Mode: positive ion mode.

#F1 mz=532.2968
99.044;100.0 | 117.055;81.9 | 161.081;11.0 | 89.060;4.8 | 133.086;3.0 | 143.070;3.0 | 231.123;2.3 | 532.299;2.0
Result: Fragments: 117.055 C5H9O3+, 99.044 C5H7O2+. Tentatively O=C(O)CCOCCOCCOCCOCCOCCOCCOCCOCCOCCC(=O)O or a related isomer (C22H42O13, [M+NH4]+). Class: Carboxylic acids and derivatives. Retention time: 5.1 min.
Possible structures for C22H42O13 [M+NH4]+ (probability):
- O=C(O)CCOCCOCCOCCOCCOCCOCCOCCOCCOCCC(=O)O: 0.38
- O=C(CCOCCC(=O)OCCOCCOCCOCCO)OCCOCCOCCOCCO (in silico): 0.05
- not listed: 0.57

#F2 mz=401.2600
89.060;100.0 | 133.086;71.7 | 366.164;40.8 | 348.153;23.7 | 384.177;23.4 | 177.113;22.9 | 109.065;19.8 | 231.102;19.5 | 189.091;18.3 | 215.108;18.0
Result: Small ions: 133.086 C6H13O3+, 109.065 C7H9O+, 89.060 C4H9O2+. Possible markers: 133.086 (polyethylene glycol unit), 89.060 (polyethylene glycol unit). Formula: undetermined. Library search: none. Retention time: 5.1 min.

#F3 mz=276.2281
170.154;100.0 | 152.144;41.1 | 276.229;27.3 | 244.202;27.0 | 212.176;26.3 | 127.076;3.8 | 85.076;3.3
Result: Losses from the precursor: CH4O to 244.202. Best ion formula, uncertain: C13H30N3O3+. This ion alone may not settle the call. Retention time: 5.1 min.

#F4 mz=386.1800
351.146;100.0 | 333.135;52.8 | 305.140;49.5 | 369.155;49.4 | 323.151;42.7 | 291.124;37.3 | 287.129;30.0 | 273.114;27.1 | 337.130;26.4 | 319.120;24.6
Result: C18H28NO8+; most likely C18H24O8 as [M+NH4]+. No structure assigned. Retention time: 5.2 min.

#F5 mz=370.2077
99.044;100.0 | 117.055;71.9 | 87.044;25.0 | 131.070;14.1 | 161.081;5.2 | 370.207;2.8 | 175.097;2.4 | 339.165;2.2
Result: Fragments: 117.055 C5H9O3+, 99.044 C5H7O2+, 87.044 C4H7O2+. Tentatively COC(=O)CCOCCOCCOCCOCCOCCC(=O)O or a related isomer (C15H28O9, [M+NH4]+). Retention time: 5.2 min.
Possible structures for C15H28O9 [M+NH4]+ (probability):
- COC(=O)CCOCCOCCOCCOCCOCCC(=O)O: 0.36
- COC(=O)CCOCCOCCOCCOCCOCC(=O)OC: 0.16
- not listed: 0.48

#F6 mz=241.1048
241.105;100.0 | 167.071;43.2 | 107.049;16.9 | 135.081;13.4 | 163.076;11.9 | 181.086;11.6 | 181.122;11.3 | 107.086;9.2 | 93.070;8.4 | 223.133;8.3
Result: C10H18NaO5+; most likely C10H18O5 as [M+Na]+. No structure assigned. Retention time: 5.2 min.

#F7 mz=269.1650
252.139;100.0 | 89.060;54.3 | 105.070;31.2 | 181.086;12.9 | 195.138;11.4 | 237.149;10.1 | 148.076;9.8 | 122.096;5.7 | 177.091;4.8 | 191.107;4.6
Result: Losses from the precursor: NH3 to 252.139. C17H21N2O+; most likely C17H20N2O as [M+H]+. No structure assigned. This scan alone may not settle the call. Retention time: 5.2 min.
Possible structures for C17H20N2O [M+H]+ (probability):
- 2-(2-aminoethyl)-N-(2-phenylethyl)benzamide, NCCc1ccccc1C(=O)NCCc1ccccc1: 0.29
- 2-[2-(aminomethyl)phenyl]-N-(2-phenylethyl)acetamide, NCc1ccccc1CC(=O)NCCc1ccccc1: 0.03
- not listed: 0.68

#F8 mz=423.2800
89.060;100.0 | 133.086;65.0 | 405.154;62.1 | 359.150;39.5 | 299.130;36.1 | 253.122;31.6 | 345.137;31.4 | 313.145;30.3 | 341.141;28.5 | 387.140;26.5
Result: Small ions: 133.086 C6H13O3+, 89.060 C4H9O2+. Possible markers: 133.086 (polyethylene glycol unit), 89.060 (polyethylene glycol unit). Formula: undetermined. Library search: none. Retention time: 5.2 min.

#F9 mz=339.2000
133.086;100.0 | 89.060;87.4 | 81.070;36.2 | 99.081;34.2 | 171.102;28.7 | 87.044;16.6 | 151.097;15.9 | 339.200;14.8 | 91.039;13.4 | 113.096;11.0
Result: Small ions: 171.102 C9H15O3+, 133.086 C6H13O3+, 99.081 C6H11O+, 89.060 C4H9O2+, 81.070 C6H9+. Possible markers: 133.086 (polyethylene glycol unit), 89.060 (polyethylene glycol unit). Formula: undetermined. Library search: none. Retention time: 5.2 min.

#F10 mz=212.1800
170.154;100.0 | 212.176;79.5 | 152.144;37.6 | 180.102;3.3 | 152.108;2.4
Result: Formula: undetermined. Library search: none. Retention time: 5.2 min.

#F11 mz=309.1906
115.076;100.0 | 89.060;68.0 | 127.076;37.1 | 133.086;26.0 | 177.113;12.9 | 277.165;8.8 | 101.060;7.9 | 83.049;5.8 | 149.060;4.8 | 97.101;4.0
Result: Best ion formula, uncertain: C14H29O7+. This ion alone may not settle the call. Retention time: 5.3 min.

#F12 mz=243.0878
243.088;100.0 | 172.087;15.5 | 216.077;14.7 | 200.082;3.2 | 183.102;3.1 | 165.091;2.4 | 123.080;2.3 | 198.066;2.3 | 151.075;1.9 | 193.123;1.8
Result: Losses from the precursor: HCN to 216.077, HNCO to 200.082, CH3NO to 198.066. [M+H]+ of C12H10N4O2; probably lumichrome, Cc1cc2nc3[nH]c(=O)[nH]c(=O)c3nc2cc1C or a near isomer. Retention time: 5.3 min.

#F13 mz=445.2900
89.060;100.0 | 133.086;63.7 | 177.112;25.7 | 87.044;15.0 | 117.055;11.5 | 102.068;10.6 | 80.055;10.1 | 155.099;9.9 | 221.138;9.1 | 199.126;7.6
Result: Small ions: 133.086 C6H13O3+, 117.055 C5H9O3+, 89.060 C4H9O2+, 87.044 C4H7O2+. Possible markers: 133.086 (polyethylene glycol unit), 89.060 (polyethylene glycol unit). Formula: undetermined. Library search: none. Retention time: 5.3 min.

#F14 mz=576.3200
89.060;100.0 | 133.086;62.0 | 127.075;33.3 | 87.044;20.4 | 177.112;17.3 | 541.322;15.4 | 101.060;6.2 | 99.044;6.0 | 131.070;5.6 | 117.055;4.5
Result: Small ions: 133.086 C6H13O3+, 127.075 C7H11O2+, 101.060 C5H9O2+, 89.060 C4H9O2+, 87.044 C4H7O2+. Possible markers: 133.086 (polyethylene glycol unit), 89.060 (polyethylene glycol unit). Formula: undetermined. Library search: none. Retention time: 5.3 min.

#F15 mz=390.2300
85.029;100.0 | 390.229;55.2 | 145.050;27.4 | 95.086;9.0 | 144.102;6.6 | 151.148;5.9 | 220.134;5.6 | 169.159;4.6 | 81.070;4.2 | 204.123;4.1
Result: Fragment formulas: 220.134 C13H18NO2+, 151.148 C11H19+, 145.050 C6H9O4+, 144.102 C7H14NO2+, 95.086 C7H11+, 85.029 C4H5O2+. Best ion formula, uncertain: C22H32NO5+. Retention time: 5.3 min.

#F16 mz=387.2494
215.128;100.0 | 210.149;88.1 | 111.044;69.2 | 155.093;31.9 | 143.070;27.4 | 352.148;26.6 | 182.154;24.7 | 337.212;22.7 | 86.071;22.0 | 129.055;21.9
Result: Fragment formulas: 215.128 C11H19O4+, 210.149 C12H20NO2+, 111.044 C6H7O2+. Best ion formula, uncertain: C19H35N2O6+. Retention time: 5.4 min.

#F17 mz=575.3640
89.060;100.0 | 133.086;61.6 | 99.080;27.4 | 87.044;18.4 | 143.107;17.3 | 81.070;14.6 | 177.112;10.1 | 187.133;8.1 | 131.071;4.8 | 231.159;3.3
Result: Fragments: 143.107 C8H15O2+, 133.086 C6H13O3+, 99.080 C6H11O+, 89.060 C4H9O2+, 87.044 C4H7O2+, 81.070 C6H9+. Best ion formula, uncertain: C26H55O13+. Retention time: 5.4 min.

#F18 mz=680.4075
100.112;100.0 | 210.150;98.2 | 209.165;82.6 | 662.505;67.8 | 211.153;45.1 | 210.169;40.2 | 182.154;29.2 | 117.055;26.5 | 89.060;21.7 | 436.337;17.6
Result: Best ion formula, uncertain: C29H62NO16+. This scan alone may not settle the call. Retention time: 5.4 min.

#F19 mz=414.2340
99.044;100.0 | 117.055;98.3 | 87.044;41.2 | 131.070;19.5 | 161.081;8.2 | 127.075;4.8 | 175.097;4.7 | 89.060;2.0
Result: Main product ions: 117.055 C5H9O3+, 99.044 C5H7O2+. Tentatively COC(=O)CCOCCOCCOCCOCCOCCOCC(=O)OC or a related isomer (C17H32O10, [M+NH4]+). Retention time: 5.4 min.
Possible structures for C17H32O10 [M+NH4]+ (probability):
- COC(=O)CCOCCOCCOCCOCCOCCOCCC(=O)O: 0.22
- COC(=O)CCOCCOCCOCCOCCOCCOCC(=O)OC: 0.10
- not listed: 0.68

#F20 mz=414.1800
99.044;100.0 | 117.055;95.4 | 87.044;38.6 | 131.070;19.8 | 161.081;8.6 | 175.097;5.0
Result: Likely metal adduct ion. This scan alone may not settle the call. Retention time: 5.4 min.

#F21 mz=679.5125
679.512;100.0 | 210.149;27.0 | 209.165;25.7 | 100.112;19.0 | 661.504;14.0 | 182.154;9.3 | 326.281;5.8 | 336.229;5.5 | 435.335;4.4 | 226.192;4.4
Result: Fragment formulas: 210.149 C12H20NO2+, 209.165 C12H21N2O+, 100.112 C6H14N+. Tentatively O=C1CCCCC(=O)NCCCCCCNC(=O)CCCCC(=O)NCCCCCCNC(=O)CCCCC(=O)NCCCCCCN1 or a related isomer (C36H66N6O6, [M+H]+). Class: Lactams. Retention time: 5.4 min.
Possible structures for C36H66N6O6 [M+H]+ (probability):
- O=C1CCCCC(=O)NCCCCCCNC(=O)CCCCC(=O)NCCCCCCNC(=O)CCCCC(=O)NCCCCCCN1: 0.35
- not listed: 0.65

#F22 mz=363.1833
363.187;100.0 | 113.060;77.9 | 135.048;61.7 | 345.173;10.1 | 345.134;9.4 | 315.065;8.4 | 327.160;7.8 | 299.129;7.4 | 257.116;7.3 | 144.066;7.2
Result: Losses from the precursor: H2O to 345.173. Small ions: 144.066 C6H10NO3+, 113.060 C6H9O2+. Formula: undetermined. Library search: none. Retention time: 5.4 min.

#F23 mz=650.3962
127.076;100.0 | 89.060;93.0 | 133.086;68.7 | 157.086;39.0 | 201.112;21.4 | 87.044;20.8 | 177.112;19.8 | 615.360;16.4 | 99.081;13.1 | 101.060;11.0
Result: Losses from the precursor: H2O + NH3 to 615.360. Fragments: 157.086 C8H13O3+, 133.086 C6H13O3+, 127.076 C7H11O2+, 89.060 C4H9O2+. C28H60NO15+; most likely C28H56O15 as [M+NH4]+. No structure assigned. Retention time: 5.4 min.

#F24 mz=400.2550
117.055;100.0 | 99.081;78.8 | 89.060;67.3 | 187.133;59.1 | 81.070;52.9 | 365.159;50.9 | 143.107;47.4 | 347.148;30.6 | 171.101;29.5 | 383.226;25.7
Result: C17H38NO9+; most likely C17H34O9 as [M+NH4]+. No structure assigned. Retention time: 5.5 min.

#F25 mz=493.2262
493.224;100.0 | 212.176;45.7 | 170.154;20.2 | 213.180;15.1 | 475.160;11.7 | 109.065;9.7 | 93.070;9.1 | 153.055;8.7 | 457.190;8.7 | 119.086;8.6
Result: C20H38NaO12+; most likely C20H38O12 as [M+Na]+. No structure assigned. Class: Carboxylic acids and derivatives. This ion alone may not settle the call. Retention time: 5.5 min.

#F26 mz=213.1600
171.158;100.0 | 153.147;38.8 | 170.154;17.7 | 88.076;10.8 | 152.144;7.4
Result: Losses from the precursor: HNCO to 170.154. Ion formula C11H21N2O2+; adduct and structure open. This scan alone may not settle the call. Some main peaks are unassigned, so the spectrum may be mixed. Retention time: 5.5 min.

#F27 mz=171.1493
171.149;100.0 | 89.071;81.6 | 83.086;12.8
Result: Main product ions: 89.071 C3H9N2O+, 83.086 C6H11+. C9H19N2O+; most likely C9H18N2O as [M+H]+. No structure assigned. Retention time: 5.5 min.
Possible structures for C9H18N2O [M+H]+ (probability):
- 2-amino-N-cyclohexylpropanamide, CC(N)C(=O)NC1CCCCC1: 0.08
- 2-(methylamino)-N-(1-methylcyclopentyl)acetamide, CNCC(=O)NC1(C)CCCC1: 0.04
- 1-Cyclohexyl-3-ethylurea, CCNC(=O)NC1CCCCC1: 0.04
- not listed: 0.84

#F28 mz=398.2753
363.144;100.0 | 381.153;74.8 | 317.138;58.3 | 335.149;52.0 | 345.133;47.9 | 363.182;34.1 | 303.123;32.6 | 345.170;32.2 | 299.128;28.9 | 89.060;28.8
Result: Ion formula C18H40NO8+; adduct and structure open. This ion alone may not settle the call. Some main peaks are unassigned, so the spectrum may be mixed. Retention time: 5.5 min.

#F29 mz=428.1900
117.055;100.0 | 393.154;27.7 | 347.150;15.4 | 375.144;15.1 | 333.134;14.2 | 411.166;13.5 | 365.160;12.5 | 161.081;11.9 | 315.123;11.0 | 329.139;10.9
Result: Losses from the precursor: H2O + NH3 to 393.154. Peaks explained: 393.154 C20H25O8+, 375.144 C20H23O7+, 347.150 C19H23O6+, 117.055 C5H9O3+. C20H30NO9+; most likely C20H26O9 as [M+NH4]+. No structure assigned. Retention time: 5.5 min.

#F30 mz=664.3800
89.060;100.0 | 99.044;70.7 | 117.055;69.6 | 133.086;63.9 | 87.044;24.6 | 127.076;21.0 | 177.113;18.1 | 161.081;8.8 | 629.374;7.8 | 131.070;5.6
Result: Small ions: 133.086 C6H13O3+, 117.055 C5H9O3+, 99.044 C5H7O2+, 89.060 C4H9O2+, 87.044 C4H7O2+. Possible markers: 133.086 (polyethylene glycol unit), 89.060 (polyethylene glycol unit). Ranked ion formulas (unconfirmed): C30H60NNaO11P+ (100% of fragment height). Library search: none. Retention time: 5.6 min.

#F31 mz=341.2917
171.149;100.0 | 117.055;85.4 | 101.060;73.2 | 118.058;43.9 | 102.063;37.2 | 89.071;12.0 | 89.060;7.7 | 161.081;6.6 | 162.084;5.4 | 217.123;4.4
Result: Assigned ions: 171.149 C9H19N2O+, 101.060 C5H9O2+, 89.071 C3H9N2O+. Best ion formula, uncertain: C18H37N4O2+. Retention time: 5.6 min.

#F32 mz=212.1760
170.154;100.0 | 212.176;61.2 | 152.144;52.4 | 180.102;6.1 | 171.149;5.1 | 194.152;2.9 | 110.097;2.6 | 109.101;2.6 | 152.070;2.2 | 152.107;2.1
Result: Peaks explained: 171.149 C9H19N2O+, 170.154 C10H20NO+, 152.144 C10H18N+. C11H22N3O+; most likely C11H21N3O as [M+H]+. No structure assigned. Retention time: 5.6 min.

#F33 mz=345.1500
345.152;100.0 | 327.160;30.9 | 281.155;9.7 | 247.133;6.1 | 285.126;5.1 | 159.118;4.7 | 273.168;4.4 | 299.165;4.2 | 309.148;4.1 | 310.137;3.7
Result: Formula: undetermined. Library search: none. Retention time: 5.6 min.

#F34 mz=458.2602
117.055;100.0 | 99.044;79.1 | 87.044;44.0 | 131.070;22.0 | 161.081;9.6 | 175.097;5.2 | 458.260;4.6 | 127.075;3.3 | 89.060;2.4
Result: Main product ions: 131.070 C6H11O3+, 117.055 C5H9O3+, 99.044 C5H7O2+, 87.044 C4H7O2+. Tentatively COC(=O)CCOCCOCCOCCOCCOCCOCCOCC(=O)OC or a related isomer (C19H36O11, [M+NH4]+). Retention time: 5.6 min.
Possible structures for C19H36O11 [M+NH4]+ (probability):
- COC(=O)CCOCCOCCOCCOCCOCCOCCOCCC(=O)O: 0.22
- COC(=O)CCOCCOCCOCCOCCOCCOCCOCC(=O)OC: 0.14
- not listed: 0.64

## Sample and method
Source given for the study: environmental samples
Mass spectrometer: Q Exactive
Sample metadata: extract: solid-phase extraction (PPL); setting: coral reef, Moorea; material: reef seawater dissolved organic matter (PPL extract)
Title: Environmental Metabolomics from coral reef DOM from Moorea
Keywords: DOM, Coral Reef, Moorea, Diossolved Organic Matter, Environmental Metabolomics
